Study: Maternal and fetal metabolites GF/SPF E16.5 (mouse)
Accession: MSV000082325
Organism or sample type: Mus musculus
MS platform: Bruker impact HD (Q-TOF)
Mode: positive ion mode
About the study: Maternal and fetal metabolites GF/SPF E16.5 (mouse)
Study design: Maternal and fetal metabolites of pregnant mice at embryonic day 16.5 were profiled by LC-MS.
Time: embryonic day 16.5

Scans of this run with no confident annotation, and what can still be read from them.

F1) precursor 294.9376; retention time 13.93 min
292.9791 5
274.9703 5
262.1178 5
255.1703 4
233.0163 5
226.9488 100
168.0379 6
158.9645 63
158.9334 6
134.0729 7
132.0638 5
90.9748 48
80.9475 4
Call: Likely salt cluster ion: C4O4F6Na3+.

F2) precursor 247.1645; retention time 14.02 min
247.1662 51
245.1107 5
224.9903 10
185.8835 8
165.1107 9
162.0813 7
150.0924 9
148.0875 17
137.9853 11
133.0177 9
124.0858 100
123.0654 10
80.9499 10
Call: Tentative composition C12H19N6+. A better scan would help confirm this.
Fragment ions: m/z 123.0654 C5H7N4+ | m/z 124.0858 C6H10N3+ | m/z 148.0875 C8H10N3+ (C4H9N3 lost) | m/z 247.1662 C12H19N6+ (precursor)

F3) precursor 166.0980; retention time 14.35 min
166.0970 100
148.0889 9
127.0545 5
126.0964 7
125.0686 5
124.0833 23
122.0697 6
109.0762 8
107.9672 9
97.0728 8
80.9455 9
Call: Tentative composition C8H12N3O+. A better scan would help confirm this.

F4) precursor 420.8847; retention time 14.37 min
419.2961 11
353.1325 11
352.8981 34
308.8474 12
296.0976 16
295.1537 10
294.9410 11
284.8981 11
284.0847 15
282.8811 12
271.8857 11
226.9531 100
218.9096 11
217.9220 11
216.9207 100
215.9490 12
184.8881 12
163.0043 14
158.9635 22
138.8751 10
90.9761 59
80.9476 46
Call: Reads as inorganic or metal-containing ion. A better scan would help confirm this.

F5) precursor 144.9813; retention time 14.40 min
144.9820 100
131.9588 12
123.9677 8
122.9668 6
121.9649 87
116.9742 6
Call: Reads as inorganic or metal-containing ion.

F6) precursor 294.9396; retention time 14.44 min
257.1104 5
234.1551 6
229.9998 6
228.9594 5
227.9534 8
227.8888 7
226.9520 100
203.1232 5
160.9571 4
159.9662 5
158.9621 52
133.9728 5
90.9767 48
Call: Likely salt cluster ion: C4O4F6Na3+.

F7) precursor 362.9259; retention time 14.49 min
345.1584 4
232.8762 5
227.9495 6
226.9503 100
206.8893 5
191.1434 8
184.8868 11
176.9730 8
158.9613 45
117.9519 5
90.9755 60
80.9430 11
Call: Reads as inorganic or metal-containing ion.

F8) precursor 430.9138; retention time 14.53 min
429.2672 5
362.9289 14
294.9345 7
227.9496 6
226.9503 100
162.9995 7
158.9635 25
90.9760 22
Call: Reads as inorganic or metal-containing ion.

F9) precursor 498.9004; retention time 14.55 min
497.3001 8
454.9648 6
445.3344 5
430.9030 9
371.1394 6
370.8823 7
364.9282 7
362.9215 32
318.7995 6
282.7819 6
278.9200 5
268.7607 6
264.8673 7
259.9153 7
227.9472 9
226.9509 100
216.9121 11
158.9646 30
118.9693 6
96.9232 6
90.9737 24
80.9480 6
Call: Reads as inorganic or metal-containing ion. A better scan would help confirm this.

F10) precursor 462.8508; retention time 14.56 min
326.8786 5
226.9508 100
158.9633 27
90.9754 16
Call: Reads as inorganic or metal-containing ion.

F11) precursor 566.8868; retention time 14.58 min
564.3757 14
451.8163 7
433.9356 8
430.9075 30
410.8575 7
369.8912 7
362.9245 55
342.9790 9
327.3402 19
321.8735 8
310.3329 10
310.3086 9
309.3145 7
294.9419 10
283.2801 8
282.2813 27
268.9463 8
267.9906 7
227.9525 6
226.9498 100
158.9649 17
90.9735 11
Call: Reads as inorganic or metal-containing ion. A better scan would help confirm this.

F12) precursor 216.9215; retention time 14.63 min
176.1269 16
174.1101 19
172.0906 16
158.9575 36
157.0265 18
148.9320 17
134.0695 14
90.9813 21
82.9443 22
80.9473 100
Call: Tentative composition C5H4Cl3O3+.

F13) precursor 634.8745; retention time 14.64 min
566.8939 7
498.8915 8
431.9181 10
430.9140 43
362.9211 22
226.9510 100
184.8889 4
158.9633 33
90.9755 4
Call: Reads as inorganic or metal-containing ion.

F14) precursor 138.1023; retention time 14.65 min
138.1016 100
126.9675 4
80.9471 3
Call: Tentative composition C7H12N3+. A better scan would help confirm this.

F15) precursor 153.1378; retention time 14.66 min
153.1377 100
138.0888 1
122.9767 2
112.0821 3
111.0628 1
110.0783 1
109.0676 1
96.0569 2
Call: Tentative composition C9H17N2+. A better scan would help confirm this.
